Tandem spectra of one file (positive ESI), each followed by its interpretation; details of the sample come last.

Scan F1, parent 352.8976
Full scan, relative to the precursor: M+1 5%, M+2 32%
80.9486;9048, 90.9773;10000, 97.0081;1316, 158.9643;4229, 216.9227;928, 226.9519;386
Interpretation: Reads as inorganic or metal-containing ion. (p = 0.80). RT = 14.3 min Energy setting: 27.5.

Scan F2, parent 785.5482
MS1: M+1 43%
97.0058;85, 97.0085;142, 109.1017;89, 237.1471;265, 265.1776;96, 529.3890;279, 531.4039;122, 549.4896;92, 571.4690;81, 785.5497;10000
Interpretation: Fragments with one fitting formula: 109.1017 C8H13+. RT = 14.3 min Energy setting: 27.5.

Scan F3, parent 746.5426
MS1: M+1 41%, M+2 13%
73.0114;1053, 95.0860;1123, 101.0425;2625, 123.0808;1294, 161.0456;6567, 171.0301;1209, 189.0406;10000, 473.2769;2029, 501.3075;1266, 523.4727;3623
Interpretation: Fragments with one fitting formula: 171.0301 C7H7O5+, 95.0860 C7H11+. Candidate ion formulas, none certain: C41H80NO6S2+ (97% of fragment height). RT = 14.3 min Energy setting: 27.5.

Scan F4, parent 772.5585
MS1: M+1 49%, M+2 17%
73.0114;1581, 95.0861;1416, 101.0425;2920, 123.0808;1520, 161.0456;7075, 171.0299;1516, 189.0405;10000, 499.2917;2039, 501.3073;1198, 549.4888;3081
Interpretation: Fragments with one fitting formula: 171.0299 C7H7O5+, 95.0861 C7H11+. RT = 14.3 min Energy setting: 27.5.

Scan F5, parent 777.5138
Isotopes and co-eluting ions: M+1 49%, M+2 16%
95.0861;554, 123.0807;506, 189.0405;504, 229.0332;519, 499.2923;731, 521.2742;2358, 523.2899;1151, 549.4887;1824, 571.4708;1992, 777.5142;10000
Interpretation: Fragments with one fitting formula: 95.0861 C7H11+. RT = 14.3 min Energy setting: 27.5.

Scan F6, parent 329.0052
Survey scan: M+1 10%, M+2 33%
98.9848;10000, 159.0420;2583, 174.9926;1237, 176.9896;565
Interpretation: Ion formula probably C9H19Cl3O4P+. The selected precursor is its M+2 isotope peak. RT = 14.3 min Energy setting: 27.5.

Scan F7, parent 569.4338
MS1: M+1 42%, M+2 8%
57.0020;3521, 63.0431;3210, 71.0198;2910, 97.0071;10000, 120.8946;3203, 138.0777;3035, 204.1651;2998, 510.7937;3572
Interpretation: The ion is C35H62KO3+. Another ion of the same compound would help confirm this. Some main peaks are unassigned, so the spectrum may be mixed. RT = 14.3 min Energy setting: 27.5.

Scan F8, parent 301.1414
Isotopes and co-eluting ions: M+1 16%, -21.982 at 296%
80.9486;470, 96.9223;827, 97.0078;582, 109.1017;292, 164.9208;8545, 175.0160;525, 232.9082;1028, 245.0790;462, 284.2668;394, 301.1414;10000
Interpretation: The ion is C16H22NaO4+. Another ion of the same compound would help confirm this. RT = 14.3 min Energy setting: 27.5.

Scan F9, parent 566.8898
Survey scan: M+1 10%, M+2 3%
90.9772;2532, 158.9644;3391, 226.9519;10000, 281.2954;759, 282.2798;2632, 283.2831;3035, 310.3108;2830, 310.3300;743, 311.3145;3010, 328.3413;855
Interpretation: Probably not a sample metabolite as such: salt cluster ion, C8O8F12Na5+. (p = 0.82). RT = 14.4 min Energy setting: 27.5.

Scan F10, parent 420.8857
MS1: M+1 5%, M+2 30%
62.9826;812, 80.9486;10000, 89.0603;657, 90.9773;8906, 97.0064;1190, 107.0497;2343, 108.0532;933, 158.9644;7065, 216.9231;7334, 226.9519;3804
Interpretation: Reads as inorganic or metal-containing ion. (p = 0.80). RT = 14.4 min Energy setting: 27.5.

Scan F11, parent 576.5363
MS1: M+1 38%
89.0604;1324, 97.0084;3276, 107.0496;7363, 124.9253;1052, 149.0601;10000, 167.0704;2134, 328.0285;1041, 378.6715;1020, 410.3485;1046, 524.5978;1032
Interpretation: Probably Cer 37:3;O2, C37H69NO3, as [M+H]+. This scan alone may not settle the call. (p = 0.72). RT = 14.4 min Energy setting: 27.5.
Assigned peaks: 107.0496 = C7H7O+; 149.0601 = C9H9O2+; 167.0704 = C9H11O3+

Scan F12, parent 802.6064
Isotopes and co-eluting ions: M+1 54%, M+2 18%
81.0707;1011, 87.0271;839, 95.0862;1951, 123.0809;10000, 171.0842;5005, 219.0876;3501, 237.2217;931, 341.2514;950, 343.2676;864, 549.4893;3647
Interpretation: Fragments with one fitting formula: 123.0809 C8H11O+, 95.0862 C7H11+, 81.0707 C6H9+. RT = 14.4 min Energy setting: 27.5.

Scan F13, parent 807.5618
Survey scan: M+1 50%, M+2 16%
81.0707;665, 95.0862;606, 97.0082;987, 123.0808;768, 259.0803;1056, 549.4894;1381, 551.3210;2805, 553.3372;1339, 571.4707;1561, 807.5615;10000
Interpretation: Fragments with one fitting formula: 95.0862 C7H11+, 81.0707 C6H9+. RT = 14.4 min Energy setting: 27.5.

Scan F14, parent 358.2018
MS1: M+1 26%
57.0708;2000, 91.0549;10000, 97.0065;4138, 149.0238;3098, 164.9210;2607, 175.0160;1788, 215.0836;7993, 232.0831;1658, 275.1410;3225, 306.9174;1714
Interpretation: Ion formula probably C21H28NO4+. This scan alone may not settle the call. Some main peaks are unassigned, so the spectrum may be mixed. RT = 14.5 min Energy setting: 27.5.

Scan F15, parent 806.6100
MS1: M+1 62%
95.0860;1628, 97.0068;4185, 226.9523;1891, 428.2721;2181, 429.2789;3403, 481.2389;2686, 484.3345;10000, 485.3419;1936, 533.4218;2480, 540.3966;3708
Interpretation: Fragments with one fitting formula: 95.0860 C7H11+. RT = 14.5 min Energy setting: 27.5.

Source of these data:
Sample origin: Homo sapiens
MS platform: Thermo Q Exactive Orbitrap
This injection: treatment: adipogenic differentiation cocktail; time: day 12; extract: hexane phase; material: Adipocyte spheroids; strain: TERT-hWA; method: hexane phase; reversed phase C18; positive mode
Dataset: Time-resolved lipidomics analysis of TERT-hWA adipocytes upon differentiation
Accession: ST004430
